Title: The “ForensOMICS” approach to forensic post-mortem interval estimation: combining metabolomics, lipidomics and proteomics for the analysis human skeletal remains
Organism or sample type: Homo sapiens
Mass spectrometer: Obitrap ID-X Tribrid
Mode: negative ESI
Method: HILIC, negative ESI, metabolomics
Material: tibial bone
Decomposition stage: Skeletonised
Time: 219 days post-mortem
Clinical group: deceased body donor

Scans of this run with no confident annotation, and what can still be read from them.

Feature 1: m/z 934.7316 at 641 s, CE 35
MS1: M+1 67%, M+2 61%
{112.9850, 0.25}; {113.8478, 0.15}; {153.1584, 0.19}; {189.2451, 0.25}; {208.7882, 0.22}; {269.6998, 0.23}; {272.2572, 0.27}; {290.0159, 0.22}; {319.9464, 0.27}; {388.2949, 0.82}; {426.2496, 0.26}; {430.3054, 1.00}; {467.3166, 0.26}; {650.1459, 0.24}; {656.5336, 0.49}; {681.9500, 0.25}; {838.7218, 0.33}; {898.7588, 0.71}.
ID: Mass differences fit HCl to 898.7588. No formula scored well. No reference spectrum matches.

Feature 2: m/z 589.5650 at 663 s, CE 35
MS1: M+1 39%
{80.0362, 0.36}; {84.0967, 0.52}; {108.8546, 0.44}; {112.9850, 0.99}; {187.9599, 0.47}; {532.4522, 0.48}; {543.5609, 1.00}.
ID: Reads as inorganic or metal-containing ion. Confidence 0.65.

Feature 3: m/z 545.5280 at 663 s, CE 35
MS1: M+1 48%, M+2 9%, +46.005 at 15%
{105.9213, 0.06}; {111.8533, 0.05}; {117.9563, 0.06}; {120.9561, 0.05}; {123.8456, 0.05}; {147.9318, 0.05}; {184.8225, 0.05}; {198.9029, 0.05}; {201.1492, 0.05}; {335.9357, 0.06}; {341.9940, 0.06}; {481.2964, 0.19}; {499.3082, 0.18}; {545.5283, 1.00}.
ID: Reads as inorganic or metal-containing ion. Confidence 0.65.

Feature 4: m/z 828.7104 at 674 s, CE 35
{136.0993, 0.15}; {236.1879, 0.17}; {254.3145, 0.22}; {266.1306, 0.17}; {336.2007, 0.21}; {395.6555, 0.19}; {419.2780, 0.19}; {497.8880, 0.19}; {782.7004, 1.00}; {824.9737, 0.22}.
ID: Ion formula probably C52H94NO6-. Confidence 0.52. The spectrum may be mixed.
Peak formulas, by exact mass: 236.1879 = C11H26NO4-; 419.2780 = C25H39O5-; 782.7004 = C51H92NO4- (loss of CH2O2)

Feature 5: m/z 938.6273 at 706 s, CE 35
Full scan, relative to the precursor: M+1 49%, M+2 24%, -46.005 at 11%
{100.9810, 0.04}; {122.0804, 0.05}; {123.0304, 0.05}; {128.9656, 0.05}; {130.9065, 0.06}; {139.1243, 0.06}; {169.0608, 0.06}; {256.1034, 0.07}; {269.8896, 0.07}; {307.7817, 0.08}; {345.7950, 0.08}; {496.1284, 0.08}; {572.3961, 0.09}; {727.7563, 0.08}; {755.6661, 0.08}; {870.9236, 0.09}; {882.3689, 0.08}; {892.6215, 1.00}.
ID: Mass differences fit CH2O2 to 892.6215. No formula scored well. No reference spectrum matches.

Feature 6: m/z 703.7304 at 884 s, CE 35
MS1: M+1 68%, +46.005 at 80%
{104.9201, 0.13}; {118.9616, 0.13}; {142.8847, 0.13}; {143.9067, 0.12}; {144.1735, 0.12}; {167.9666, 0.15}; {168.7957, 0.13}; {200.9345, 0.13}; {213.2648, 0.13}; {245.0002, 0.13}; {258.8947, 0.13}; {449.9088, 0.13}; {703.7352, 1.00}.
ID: Ion formula probably C48H95O2-. This ion alone may not settle the call. Some main peaks are unassigned, so the spectrum may be mixed.
